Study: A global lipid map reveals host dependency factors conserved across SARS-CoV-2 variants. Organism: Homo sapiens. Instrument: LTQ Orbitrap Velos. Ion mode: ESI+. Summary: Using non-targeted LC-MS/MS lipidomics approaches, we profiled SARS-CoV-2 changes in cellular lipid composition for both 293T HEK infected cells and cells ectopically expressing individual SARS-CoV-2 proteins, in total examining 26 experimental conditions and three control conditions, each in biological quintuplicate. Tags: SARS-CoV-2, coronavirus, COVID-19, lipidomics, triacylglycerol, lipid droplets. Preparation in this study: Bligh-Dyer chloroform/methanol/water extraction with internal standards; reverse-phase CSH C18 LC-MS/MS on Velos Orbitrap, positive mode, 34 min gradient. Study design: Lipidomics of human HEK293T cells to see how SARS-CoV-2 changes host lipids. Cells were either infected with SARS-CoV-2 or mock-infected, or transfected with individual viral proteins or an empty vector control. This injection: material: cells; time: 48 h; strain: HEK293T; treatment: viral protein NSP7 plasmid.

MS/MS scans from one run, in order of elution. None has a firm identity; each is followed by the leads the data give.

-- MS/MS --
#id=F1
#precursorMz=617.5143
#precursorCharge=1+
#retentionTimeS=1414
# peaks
277.2586|6.73
279.3220|6.49
305.3431|27.86
307.3787|7.98
333.3198|28.86
335.2556|29.47
361.3448|100.00 [C23H46NaO+]
362.3677|5.29
363.3637|16.02 [C25H47O+]
589.7058|11.29
598.7537|8.50
599.6544|18.07
Interpretation: Best ion formula, uncertain: C37H70NaO5+.

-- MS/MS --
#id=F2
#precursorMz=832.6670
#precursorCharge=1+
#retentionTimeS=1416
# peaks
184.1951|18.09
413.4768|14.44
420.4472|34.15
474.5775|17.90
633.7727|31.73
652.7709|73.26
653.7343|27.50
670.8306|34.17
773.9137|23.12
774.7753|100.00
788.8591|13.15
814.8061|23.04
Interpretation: Best ion formula, uncertain: C48H91NNaO8+. This ion alone may not settle the call.

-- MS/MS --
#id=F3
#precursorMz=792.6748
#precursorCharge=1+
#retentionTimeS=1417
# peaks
252.2701|13.88 [C17H34N+]
264.2700|100.00 [C18H34N+]
265.2733|11.67
282.2806|14.32 [C18H36NO+]
Interpretation: Probably HexCer 42:2;O2, C48H91NO8, as [M+H-H2O]+.

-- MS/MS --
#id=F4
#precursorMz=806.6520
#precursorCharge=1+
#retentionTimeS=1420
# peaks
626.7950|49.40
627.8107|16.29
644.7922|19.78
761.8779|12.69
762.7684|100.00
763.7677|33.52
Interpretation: Best ion formula, uncertain: C46H89NNaO8+. This ion alone may not settle the call.

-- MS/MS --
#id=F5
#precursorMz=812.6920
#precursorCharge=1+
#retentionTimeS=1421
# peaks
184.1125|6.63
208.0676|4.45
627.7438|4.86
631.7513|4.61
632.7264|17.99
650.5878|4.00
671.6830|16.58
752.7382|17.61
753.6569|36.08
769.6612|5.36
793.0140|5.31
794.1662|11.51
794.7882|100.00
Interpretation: Best ion formula, uncertain: C48H92NO8+. The selected precursor is its M+2 isotope peak.

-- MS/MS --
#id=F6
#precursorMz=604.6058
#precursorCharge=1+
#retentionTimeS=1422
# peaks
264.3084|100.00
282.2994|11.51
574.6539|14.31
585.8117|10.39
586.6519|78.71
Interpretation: Ion formula C40H78NO2+; adduct and structure open. A better scan would help confirm this. Much of the strong signal is not assigned to this ion.

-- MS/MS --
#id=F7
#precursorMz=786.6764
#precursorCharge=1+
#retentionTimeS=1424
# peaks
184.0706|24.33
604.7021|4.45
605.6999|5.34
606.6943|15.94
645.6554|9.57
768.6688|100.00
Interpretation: Best ion formula, uncertain: C46H90NO8+. The selected precursor is its M+2 isotope peak.

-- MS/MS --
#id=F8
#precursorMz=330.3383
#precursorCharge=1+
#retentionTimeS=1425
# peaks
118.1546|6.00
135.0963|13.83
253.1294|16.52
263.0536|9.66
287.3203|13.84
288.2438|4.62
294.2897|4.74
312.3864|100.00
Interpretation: Best ion formula, uncertain: C20H44NO2+. Much of the strong signal is not assigned to this ion.

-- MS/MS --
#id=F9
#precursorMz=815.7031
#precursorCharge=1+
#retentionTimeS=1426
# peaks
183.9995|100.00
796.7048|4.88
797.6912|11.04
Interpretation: Ion formula C47H96N2O6P+; adduct and structure open. A better scan would help confirm this.

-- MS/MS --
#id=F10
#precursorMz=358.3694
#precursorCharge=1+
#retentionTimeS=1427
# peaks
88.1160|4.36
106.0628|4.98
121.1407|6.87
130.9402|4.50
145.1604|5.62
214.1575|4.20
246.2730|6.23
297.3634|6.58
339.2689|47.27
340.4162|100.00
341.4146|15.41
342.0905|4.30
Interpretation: Best ion formula, uncertain: C22H48NO2+. Much of the strong signal is not assigned to this ion.

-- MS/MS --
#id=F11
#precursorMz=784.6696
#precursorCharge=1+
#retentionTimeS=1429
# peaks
642.9565|6.26
643.6293|100.00 [C43H81NO2+•]
725.5116|12.76
741.4685|5.11
766.5934|16.19
Interpretation: A weak lead: HexCer 40:1;O2, C46H89NO8, [M+H]+. A better scan would help confirm this.

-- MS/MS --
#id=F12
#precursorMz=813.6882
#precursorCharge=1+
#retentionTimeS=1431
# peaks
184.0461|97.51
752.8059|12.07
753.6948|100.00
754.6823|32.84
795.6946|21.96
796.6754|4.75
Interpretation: Best ion formula, uncertain: C47H94N2O6P+. A better scan would help confirm this.

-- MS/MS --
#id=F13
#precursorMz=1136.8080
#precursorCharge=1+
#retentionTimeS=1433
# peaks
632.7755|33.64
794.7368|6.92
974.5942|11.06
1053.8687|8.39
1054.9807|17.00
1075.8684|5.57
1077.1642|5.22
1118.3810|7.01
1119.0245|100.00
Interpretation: Best ion formula, uncertain: C60H114NO18+. A better scan would help confirm this. Much of the strong signal is not assigned to this ion.

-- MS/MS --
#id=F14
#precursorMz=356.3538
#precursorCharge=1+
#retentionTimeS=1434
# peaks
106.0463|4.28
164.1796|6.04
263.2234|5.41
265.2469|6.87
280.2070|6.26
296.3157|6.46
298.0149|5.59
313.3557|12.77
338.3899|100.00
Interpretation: Best ion formula, uncertain: C22H46NO2+. Much of the strong signal is not assigned to this ion.

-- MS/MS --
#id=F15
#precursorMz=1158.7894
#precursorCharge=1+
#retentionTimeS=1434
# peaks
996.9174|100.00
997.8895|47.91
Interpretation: Best ion formula, uncertain: C60H113NNaO18+. This ion alone may not settle the call.

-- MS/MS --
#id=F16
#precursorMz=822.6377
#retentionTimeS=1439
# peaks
146.9825|47.27 [C2H5NaO4P+]
184.0743|7.86
335.3327|6.38 [C23H43O+]
617.5895|15.91 [C41H77O3+]
639.5717|12.96 [C41H76NaO3+]
763.5649|100.00 [C43H81NaO7P+ loss of C3H9N]
822.6406|31.98 [precursor]
Interpretation: Likely formula C46H90NO7P ([M+Na]+, ion C46H90NNaO7P+). Likely class: Glycerophospholipids.

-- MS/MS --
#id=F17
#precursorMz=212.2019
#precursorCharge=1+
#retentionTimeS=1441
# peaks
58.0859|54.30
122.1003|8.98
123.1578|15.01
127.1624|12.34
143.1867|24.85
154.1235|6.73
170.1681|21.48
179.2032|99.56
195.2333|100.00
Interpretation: Best ion formula, uncertain: C13H26NO+. Much of the strong signal is not assigned to this ion.

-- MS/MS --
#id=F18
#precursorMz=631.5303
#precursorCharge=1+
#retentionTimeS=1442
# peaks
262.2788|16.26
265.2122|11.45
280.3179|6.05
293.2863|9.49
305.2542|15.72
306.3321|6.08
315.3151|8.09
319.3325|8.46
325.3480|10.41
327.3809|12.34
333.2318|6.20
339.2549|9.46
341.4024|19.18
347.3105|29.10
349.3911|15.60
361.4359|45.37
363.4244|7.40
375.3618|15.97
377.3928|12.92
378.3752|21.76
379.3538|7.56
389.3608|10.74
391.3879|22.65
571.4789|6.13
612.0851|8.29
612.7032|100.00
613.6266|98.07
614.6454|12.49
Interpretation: Best ion formula, uncertain: C38H72NaO5+. This ion alone may not settle the call.

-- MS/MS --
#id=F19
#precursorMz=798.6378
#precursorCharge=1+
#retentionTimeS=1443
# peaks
146.9825|52.78 [C2H5NaO4P+]
593.5896|53.47 [C39H77O3+]
615.5717|17.03 [C39H76NaO3+]
739.5649|100.00 [C41H81NaO7P+ loss of C3H9N]
798.6472|11.62 [precursor]
Interpretation: Probably PC O-36:0, C44H90NO7P, as [M+Na]+.
